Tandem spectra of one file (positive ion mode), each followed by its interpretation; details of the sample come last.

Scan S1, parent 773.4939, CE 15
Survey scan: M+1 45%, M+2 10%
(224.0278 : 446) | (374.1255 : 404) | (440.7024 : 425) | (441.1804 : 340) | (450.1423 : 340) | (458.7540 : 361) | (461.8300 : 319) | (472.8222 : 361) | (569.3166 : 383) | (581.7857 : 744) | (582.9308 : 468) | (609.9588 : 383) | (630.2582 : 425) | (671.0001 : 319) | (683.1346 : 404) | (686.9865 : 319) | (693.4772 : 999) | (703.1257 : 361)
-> Ion formula probably C42H66N6NaO6+. Another ion of the same compound would help confirm this. Much of the strong signal is not assigned to this ion. It comes off at 7.8 min.

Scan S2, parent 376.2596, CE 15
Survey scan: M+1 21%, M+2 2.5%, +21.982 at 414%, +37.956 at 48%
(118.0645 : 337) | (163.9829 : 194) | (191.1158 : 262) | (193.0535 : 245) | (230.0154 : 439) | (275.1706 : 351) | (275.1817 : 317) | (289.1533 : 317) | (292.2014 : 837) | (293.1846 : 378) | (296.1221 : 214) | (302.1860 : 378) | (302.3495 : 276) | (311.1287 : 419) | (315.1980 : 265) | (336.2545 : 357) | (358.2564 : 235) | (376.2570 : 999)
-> The ion is C21H34N3O3+. This scan alone may not settle the call. It comes off at 7.8 min.

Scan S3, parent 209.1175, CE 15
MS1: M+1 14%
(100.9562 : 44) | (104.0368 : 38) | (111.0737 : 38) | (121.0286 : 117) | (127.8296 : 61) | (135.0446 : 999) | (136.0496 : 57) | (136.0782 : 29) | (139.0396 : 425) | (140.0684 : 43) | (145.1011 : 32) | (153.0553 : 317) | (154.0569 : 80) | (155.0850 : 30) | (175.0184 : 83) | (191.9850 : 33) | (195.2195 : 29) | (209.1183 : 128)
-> Ion C12H17O3+, likely [M+H]+ of C12H16O3; structure open. (p = 0.83). It comes off at 7.7 min.
Peak formulas, by exact mass: 121.0286 C7H5O2+ (loss of C5H12O); 135.0446 C8H7O2+ (loss of C4H10O); 139.0396 C7H7O3+ (loss of C5H10); 153.0553 C8H9O3+ (loss of C4H8); 209.1183 precursor

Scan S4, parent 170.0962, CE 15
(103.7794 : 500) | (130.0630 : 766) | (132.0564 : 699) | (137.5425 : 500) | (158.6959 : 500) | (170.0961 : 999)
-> The ion is C12H12N+. This scan alone may not settle the call. Much of the strong signal is not assigned to this ion. The spectrum may be mixed. It comes off at 8.2 min.

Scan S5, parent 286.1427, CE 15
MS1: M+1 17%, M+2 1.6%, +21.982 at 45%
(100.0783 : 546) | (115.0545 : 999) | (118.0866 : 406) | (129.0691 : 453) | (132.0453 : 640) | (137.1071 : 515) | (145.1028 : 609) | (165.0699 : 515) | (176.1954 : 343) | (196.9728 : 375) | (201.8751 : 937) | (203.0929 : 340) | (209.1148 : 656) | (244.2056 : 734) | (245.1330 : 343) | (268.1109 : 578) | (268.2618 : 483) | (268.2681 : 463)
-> Ion formula probably C17H20NO3+. Much of the strong signal is not assigned to this ion. It comes off at 7.7 min.

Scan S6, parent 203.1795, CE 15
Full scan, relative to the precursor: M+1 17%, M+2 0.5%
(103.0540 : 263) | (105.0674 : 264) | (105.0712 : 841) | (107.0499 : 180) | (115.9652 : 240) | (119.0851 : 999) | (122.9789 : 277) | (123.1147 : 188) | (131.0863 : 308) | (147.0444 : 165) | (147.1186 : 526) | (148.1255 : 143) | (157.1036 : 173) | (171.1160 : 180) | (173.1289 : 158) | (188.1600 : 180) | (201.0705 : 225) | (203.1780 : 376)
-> The ion is C15H23+. It comes off at 7.5 min.

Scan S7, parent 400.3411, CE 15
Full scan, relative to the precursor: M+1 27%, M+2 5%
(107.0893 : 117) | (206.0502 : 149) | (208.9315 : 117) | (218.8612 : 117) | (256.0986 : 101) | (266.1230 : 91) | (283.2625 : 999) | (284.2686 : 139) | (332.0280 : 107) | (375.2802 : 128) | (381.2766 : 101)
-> Ion formula probably C23H46NO4+. It comes off at 8.5 min.

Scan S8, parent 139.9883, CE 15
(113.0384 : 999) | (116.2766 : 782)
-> Reads as inorganic or metal-containing ion. This scan alone may not settle the call. (p = 0.78). It comes off at 7.7 min.

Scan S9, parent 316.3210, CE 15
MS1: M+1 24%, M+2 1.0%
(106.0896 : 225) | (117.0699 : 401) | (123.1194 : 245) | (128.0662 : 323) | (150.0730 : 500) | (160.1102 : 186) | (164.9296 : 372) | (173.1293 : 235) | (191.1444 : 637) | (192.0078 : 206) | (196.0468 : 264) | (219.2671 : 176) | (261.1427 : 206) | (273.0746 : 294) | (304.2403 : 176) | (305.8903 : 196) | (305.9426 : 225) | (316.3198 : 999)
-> Ion formula probably C19H42NO2+. This scan alone may not settle the call. Much of the strong signal is not assigned to this ion. It comes off at 7.8 min.

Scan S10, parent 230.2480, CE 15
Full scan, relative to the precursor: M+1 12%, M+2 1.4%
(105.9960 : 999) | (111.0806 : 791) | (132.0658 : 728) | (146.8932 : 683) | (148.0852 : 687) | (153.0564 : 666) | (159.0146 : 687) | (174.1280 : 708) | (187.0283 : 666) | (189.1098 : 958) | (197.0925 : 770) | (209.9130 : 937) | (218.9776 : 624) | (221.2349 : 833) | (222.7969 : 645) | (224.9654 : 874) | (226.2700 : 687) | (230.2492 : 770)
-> Ion formula probably C14H32NO+. Much of the strong signal is not assigned to this ion. It comes off at 7.6 min.

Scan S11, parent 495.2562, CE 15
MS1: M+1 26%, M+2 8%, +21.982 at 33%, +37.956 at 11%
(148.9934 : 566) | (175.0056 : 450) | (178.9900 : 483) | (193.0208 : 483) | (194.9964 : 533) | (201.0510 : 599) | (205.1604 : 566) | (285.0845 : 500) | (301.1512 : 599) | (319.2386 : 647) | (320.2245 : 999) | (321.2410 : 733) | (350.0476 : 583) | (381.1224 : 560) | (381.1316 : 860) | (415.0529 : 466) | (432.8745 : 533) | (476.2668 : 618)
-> Ion formula probably C24H40NaO9+. Another ion of the same compound would help confirm this. Much of the strong signal is not assigned to this ion. It comes off at 7.6 min.

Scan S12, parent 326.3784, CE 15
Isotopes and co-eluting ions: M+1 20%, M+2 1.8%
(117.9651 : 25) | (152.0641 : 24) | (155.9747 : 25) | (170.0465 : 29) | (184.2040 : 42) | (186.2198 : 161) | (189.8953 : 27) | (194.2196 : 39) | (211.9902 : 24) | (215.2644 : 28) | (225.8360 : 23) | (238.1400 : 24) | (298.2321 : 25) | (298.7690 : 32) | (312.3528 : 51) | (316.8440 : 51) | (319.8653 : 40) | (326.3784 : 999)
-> Ion formula probably C22H48N+. It comes off at 8.5 min.

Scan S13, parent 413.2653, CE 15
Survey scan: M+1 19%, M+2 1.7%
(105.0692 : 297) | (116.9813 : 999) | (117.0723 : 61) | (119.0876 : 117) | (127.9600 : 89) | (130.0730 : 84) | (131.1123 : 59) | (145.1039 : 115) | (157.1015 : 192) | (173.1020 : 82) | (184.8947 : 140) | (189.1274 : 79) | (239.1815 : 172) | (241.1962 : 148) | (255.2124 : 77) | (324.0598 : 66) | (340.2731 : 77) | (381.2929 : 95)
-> By mass alone: 173.1020 C6H13N4O2+, 157.1015 C12H13+. No confident formula. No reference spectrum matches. It comes off at 8.2 min.

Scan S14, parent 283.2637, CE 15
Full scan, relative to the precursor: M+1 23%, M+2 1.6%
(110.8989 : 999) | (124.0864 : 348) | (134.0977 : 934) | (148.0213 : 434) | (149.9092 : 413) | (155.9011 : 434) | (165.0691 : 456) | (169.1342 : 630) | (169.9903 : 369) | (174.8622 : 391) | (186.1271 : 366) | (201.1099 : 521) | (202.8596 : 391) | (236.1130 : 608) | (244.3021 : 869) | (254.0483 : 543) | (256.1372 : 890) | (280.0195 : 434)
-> Ion formula probably C18H35O2+. Possibly formed in the source. Much of the strong signal is not assigned to this ion. It comes off at 8.4 min.

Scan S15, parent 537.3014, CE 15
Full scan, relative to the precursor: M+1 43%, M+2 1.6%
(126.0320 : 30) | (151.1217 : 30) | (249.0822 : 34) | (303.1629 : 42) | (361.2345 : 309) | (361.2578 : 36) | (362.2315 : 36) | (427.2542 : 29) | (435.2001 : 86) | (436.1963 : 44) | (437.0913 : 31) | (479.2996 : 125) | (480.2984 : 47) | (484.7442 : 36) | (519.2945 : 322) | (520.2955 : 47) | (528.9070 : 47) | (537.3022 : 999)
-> Precursor loses H2O to 519.2945. No confident formula. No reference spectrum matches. It comes off at 7.7 min.

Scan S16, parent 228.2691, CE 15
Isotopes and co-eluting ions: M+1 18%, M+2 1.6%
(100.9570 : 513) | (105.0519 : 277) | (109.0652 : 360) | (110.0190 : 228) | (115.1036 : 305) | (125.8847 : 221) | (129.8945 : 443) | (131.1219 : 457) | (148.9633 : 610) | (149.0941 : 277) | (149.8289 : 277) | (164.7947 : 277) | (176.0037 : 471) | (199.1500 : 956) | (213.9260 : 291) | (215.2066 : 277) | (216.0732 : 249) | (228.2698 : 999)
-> Ion formula probably C15H34N+. This scan alone may not settle the call. Much of the strong signal is not assigned to this ion. It comes off at 7.8 min.

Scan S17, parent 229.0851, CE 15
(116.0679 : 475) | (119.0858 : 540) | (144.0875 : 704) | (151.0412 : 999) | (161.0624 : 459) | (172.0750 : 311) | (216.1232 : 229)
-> Ion formula probably C14H13O3+. This scan alone may not settle the call. Much of the strong signal is not assigned to this ion. The spectrum may be mixed. It comes off at 8.2 min.

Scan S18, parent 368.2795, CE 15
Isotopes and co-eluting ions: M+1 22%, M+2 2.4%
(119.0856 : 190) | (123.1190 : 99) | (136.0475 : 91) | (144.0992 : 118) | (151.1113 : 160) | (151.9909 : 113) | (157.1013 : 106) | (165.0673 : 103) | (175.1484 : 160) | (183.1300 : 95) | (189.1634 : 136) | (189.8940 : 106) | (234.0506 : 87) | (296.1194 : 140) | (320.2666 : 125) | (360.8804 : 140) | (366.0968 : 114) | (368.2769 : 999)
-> Ion formula probably C21H38NO4+. It comes off at 7.5 min.

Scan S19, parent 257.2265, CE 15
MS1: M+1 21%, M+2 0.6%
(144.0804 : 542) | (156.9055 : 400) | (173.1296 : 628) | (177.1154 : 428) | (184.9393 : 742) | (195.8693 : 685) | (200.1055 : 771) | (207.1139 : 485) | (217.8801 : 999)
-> Ion formula probably C19H29+. This scan alone may not settle the call. Much of the strong signal is not assigned to this ion. It comes off at 8.4 min.

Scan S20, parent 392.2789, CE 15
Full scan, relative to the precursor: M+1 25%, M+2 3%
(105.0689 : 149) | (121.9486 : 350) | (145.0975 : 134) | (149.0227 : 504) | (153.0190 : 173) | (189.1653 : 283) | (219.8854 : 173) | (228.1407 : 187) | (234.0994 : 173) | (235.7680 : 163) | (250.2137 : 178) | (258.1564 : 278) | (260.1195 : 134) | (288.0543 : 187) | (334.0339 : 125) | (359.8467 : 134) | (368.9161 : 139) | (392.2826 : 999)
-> Ion formula probably C23H38NO4+. It comes off at 7.6 min.

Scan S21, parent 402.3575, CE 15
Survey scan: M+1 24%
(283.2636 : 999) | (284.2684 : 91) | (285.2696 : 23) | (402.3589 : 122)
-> [M]+ of C23H48NO4; probably 2-hexadecanoyloxyethyl-bis(2-hydroxyethyl)-methylazanium, CCCCCCCCCCCCCCCC(=O)OCC[N+](C)(CCO)CCO or a near isomer. (p = 0.70). It comes off at 8.4 min.
Peak formulas, by exact mass: 283.2636 C18H35O2+; 402.3589 precursor
Possible structures (probability): 2-hexadecanoyloxyethyl-bis(2-hydroxyethyl)-methylazanium, CCCCCCCCCCCCCCCC(=O)OCC[N+](C)(CCO)CCO as [M]+, p=70%; 2-[2-[2-(methylamino)ethoxy]ethoxy]ethyl hexadecanoate, CCCCCCCCCCCCCCCC(=O)OCCOCCOCCNC as [M+H]+, p=5%; not listed, p=25%

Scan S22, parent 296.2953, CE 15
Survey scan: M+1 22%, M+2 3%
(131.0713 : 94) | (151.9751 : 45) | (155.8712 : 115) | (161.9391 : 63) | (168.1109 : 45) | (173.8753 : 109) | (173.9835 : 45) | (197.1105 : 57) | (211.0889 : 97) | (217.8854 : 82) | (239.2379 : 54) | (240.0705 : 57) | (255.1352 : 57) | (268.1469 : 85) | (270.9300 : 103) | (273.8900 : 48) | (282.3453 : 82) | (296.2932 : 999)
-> Ion formula probably C19H38NO+. Possibly formed in the source. It comes off at 8.6 min.

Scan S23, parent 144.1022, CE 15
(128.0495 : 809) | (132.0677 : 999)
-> Ion formula probably C7H14NO2+. This scan alone may not settle the call. Much of the strong signal is not assigned to this ion. The spectrum may be mixed. It comes off at 8.1 min.

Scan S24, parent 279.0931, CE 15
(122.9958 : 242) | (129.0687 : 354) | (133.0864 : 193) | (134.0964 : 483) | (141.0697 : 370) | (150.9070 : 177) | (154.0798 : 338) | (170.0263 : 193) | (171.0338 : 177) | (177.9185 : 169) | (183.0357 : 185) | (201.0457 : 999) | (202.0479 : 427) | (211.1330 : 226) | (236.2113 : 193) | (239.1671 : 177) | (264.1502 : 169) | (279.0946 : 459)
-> [M+H]+ of C18H15OP, probably Triphenylphosphine oxide, O=P(c1ccccc1)(c1ccccc1)c1ccccc1. Much of the strong signal is not assigned to this ion. The spectrum may be mixed. It comes off at 8.3 min.

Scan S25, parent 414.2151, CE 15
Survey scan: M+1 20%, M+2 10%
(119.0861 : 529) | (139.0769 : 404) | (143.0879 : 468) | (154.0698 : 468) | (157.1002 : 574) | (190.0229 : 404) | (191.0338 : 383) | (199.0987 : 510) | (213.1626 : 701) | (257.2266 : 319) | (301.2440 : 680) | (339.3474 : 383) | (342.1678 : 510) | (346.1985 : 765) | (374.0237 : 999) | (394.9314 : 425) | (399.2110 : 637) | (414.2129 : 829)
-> Ion formula probably C21H33KN3O3+. Another ion of the same compound would help confirm this. It comes off at 7.8 min.

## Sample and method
Acquired on: Waters SYNAPT G2-S
